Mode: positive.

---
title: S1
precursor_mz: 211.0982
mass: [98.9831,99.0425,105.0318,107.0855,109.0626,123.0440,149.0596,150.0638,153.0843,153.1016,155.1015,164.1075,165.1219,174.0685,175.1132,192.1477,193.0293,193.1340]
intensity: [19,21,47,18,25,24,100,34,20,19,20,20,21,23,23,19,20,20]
Best ion formula, uncertain: C11H15O4+. This scan alone may not settle the call. RT 3.5 min.

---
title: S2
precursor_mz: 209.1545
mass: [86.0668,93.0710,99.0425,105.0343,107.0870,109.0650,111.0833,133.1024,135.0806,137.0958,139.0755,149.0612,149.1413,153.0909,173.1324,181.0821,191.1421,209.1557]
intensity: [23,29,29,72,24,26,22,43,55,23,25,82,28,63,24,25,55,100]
Best ion formula, uncertain: C13H21O2+. RT 3.5 min.
Annotated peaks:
93.0710 C7H9+
99.0425 C5H7O2+
105.0343 C7H5O+
107.0870 C8H11+
109.0650 C7H9O+
133.1024 C10H13+
135.0806 C9H11O+
137.0958 C9H13O+
139.0755 C8H11O2+
153.0909 C9H13O2+
173.1324 C13H17+
191.1421 C13H19O+
209.1557 C13H21O2+ (precursor)
Chance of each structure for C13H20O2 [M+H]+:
CC(=O)C=CC12OC1(C)CCCC2(C)C, p=0.19
something else, p=0.81

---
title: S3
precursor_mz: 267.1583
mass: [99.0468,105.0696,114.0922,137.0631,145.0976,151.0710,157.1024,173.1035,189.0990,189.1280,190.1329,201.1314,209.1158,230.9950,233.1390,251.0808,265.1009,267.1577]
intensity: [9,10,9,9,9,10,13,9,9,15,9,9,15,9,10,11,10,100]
Best ion formula, uncertain: C15H23O4+. RT 3.6 min.

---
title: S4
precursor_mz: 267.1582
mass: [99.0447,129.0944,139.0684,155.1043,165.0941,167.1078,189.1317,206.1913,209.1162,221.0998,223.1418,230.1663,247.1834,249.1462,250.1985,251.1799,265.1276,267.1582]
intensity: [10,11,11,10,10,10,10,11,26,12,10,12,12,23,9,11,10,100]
Best ion formula, uncertain: C15H23O4+. RT 3.6 min.

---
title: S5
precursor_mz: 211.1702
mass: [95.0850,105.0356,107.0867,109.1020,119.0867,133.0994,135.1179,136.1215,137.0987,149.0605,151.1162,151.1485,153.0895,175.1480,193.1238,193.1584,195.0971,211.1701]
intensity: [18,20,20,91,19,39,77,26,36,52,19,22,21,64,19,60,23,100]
Ion C13H23O2+, likely [M+H]+ of C13H22O2; structure open. RT 3.6 min.
Annotated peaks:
95.0850 C7H11+
107.0867 C8H11+
109.1020 C8H13+
133.0994 C10H13+
135.1179 C10H15+
151.1485 C11H19+
153.0895 C9H13O2+
175.1480 C13H19+
193.1584 C13H21O+
211.1701 C13H23O2+ (precursor)

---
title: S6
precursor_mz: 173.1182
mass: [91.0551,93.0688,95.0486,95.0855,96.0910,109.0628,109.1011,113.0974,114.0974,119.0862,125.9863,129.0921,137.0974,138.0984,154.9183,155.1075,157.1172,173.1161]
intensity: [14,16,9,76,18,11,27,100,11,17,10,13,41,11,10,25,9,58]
Ion C9H17O3+, likely [M+H]+ of C9H16O3; structure open. RT 3.6 min.
Annotated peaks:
91.0551 C7H7+
93.0688 C7H9+
95.0486 C6H7O+
95.0855 C7H11+
109.1011 C8H13+
113.0974 C7H13O+
119.0862 C9H11+
129.0921 C7H13O2+
137.0974 C9H13O+
155.1075 C9H15O2+
173.1161 C9H17O3+ (precursor)

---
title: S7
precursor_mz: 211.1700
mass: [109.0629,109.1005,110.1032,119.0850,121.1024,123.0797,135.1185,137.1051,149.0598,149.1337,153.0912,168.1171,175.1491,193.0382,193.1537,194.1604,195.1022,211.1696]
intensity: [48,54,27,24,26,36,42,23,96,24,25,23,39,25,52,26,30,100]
Best ion formula, uncertain: C13H23O2+. Much of the strong signal is not assigned to this ion. RT 3.6 min.

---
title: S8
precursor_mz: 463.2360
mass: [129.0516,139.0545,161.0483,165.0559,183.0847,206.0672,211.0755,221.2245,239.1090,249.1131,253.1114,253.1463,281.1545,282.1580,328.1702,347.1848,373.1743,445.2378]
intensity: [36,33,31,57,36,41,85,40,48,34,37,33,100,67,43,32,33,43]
Ion C25H35O8+, likely [M+H]+ of C25H34O8; structure open. This scan alone may not settle the call. RT 3.7 min.
Annotated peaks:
139.0545 C11H7+
165.0559 C9H9O3+
183.0847 C6H15O6+
211.0755 C14H11O2+
221.2245 C16H29+
239.1090 C16H15O2+
249.1131 C14H17O4+
253.1463 C14H21O4+
281.1545 C19H21O2+
347.1848 C20H27O5+

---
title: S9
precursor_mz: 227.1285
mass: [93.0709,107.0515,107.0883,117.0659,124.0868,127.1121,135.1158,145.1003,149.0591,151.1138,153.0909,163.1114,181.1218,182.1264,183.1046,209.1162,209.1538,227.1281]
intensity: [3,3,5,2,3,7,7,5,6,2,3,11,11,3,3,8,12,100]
Best ion formula, uncertain: C12H19O4+. RT 3.7 min.
Annotated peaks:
93.0709 C7H9+
127.1121 C8H15O+
135.1158 C10H15+
145.1003 C11H13+
149.0591 C9H9O2+
153.0909 C9H13O2+
163.1114 C11H15O+
181.1218 C11H17O2+
209.1162 C12H17O3+
227.1281 C12H19O4+ (precursor)

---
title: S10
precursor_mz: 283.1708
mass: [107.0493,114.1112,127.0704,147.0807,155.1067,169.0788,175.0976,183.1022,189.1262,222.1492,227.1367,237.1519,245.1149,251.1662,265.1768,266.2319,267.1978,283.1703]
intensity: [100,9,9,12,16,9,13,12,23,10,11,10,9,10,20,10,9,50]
Best ion formula, uncertain: C19H23O2+. This scan alone may not settle the call. RT 3.7 min.
Annotated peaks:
107.0493 C7H7O+
147.0807 C10H11O+
155.1067 C9H15O2+
189.1262 C13H17O+
283.1703 C19H23O2+ (precursor)

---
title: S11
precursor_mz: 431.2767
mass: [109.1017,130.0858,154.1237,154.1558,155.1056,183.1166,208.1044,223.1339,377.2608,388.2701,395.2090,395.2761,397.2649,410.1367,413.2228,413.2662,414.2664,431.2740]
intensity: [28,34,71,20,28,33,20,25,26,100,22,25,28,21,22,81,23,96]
Neutral losses: H2O to 413.2662, HNCO to 388.2701. Candidate ion formulas, none certain: C21H39N2O7+ (74% of fragment height). RT 3.7 min.

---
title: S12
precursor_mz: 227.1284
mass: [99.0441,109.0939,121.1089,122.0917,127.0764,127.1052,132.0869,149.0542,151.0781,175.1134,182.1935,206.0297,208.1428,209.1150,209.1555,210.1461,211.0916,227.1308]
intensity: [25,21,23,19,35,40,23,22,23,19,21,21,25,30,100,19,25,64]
Composition C12H19O4+; not identified further. This scan alone may not settle the call. Much of the strong signal is not assigned to this ion. RT 3.7 min.

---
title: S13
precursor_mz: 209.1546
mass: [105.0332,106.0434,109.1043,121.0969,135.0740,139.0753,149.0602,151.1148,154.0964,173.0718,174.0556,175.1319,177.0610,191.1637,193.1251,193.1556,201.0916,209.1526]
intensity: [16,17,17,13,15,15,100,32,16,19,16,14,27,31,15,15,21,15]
Best ion formula, uncertain: C13H21O2+. This scan alone may not settle the call. Much of the strong signal is not assigned to this ion. RT 3.7 min.

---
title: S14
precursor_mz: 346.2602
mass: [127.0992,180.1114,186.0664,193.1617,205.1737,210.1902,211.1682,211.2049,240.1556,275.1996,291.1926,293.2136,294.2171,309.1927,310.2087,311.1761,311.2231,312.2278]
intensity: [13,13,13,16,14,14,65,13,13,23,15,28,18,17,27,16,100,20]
Composition C18H36NO5+; not identified further. This scan alone may not settle the call. RT 3.8 min.

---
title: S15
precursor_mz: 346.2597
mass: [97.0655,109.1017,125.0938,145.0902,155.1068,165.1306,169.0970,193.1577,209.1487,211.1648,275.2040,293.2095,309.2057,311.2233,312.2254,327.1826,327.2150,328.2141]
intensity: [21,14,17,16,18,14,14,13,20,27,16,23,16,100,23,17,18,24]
Composition C18H36NO5+; not identified further. This scan alone may not settle the call. Much of the strong signal is not assigned to this ion. RT 3.8 min.

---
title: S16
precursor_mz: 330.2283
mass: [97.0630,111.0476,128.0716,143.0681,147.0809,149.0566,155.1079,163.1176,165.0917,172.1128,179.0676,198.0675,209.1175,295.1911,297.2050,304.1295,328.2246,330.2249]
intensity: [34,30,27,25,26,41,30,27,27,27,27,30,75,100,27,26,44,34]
Best ion formula, uncertain: C17H32NO5+. This scan alone may not settle the call. Much of the strong signal is not assigned to this ion. RT 3.8 min.

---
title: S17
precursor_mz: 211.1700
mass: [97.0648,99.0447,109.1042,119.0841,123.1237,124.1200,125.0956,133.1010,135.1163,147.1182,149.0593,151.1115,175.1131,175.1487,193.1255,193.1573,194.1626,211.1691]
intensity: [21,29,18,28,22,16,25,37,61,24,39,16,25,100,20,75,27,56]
Best ion formula, uncertain: C13H23O2+. RT 3.9 min.
Annotated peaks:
97.0648 C6H9O+
99.0447 C5H7O2+
125.0956 C8H13O+
133.1010 C10H13+
135.1163 C10H15+
147.1182 C11H15+
151.1115 C10H15O+
175.1487 C13H19+
193.1573 C13H21O+
211.1691 C13H23O2+ (precursor)

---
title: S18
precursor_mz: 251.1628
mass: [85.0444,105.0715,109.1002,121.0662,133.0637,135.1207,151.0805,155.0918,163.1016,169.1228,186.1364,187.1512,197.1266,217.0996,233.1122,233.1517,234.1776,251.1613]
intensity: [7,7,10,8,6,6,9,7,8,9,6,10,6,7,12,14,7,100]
Best ion formula, uncertain: C15H23O3+. RT 3.9 min.

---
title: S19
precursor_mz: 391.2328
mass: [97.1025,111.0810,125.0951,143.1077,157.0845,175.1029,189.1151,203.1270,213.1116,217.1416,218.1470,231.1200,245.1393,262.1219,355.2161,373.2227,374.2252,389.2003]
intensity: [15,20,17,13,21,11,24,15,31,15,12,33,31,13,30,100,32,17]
Best ion formula, uncertain: C19H35O8+. RT 3.9 min.
Annotated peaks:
97.1025 C7H13+
111.0810 C7H11O+
125.0951 C8H13O+
143.1077 C8H15O2+
157.0845 C8H13O3+
203.1270 C10H19O4+
213.1116 C11H17O4+
217.1416 C11H21O4+
245.1393 C12H21O5+
373.2227 C19H33O7+

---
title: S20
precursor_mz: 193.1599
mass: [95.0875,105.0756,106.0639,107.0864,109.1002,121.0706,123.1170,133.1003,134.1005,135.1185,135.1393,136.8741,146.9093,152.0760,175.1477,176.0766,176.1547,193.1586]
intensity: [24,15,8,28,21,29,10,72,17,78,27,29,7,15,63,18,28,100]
Ion C13H21O+, likely [M+H]+ of C13H20O; structure open. RT 3.9 min.
Annotated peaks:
95.0875 C7H11+
107.0864 C8H11+
109.1002 C8H13+
123.1170 C9H15+
133.1003 C10H13+
135.1185 C10H15+
175.1477 C13H19+
193.1586 C13H21O+ (precursor)
Chance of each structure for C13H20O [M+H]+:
beta-ionone, CC(=O)C=CC1=C(C)CCCC1(C)C, p=0.29
Ionone, CC(=O)C=CC1C(C)=CCCC1(C)C, p=0.10
4-(2,3,3-trimethylcyclohexen-1-yl)but-3-en-2-one, CC(=O)C=CC1=C(C)C(C)(C)CCC1, p=0.06
something else, p=0.55

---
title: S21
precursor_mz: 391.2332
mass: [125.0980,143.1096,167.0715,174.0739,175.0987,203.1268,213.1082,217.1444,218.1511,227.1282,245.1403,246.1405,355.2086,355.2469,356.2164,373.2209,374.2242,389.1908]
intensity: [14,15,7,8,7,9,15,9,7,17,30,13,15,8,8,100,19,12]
Best ion formula, uncertain: C19H35O8+. RT 3.9 min.
Annotated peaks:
125.0980 C8H13O+
167.0715 C9H11O3+
203.1268 C10H19O4+
217.1444 C11H21O4+
227.1282 C12H19O4+
245.1403 C12H21O5+
355.2086 C19H31O6+
373.2209 C19H33O7+

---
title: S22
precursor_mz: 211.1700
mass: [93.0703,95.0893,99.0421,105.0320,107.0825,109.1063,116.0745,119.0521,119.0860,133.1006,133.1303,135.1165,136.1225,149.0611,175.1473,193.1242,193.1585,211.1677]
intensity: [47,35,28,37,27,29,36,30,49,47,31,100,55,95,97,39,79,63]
Composition C13H23O2+; not identified further. Much of the strong signal is not assigned to this ion. RT 3.9 min.

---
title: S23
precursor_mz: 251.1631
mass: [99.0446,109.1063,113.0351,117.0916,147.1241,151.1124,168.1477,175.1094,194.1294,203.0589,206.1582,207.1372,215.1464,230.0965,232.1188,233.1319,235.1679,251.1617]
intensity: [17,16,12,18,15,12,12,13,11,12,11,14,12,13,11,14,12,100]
Composition C15H23O3+; not identified further. This scan alone may not settle the call. RT 4.0 min.

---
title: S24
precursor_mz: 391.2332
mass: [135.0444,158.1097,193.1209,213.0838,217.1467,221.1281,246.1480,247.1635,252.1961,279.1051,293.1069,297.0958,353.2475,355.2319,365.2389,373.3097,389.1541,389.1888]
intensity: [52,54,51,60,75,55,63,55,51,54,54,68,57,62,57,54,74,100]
Composition C19H35O8+; not identified further. This scan alone may not settle the call. Much of the strong signal is not assigned to this ion. RT 4.0 min.

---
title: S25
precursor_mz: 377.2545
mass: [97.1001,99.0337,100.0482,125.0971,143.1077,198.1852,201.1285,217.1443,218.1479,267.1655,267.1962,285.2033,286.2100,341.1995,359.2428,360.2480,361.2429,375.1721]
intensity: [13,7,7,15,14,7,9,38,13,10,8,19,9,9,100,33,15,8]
Best ion formula, uncertain: C19H37O7+. RT 4.0 min.
Annotated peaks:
97.1001 C7H13+
125.0971 C8H13O+
143.1077 C8H15O2+
201.1285 C14H17O+
217.1443 C11H21O4+
267.1962 C16H27O3+
285.2033 C16H29O4+
359.2428 C19H35O6+

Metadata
Organism or sample type: Homo sapiens
Acquired on: maXis
Method: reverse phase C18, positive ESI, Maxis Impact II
Time: Week 11
Material: skin swab, lower back
Clinical group: healthy
Data set: Lululemon clothes study
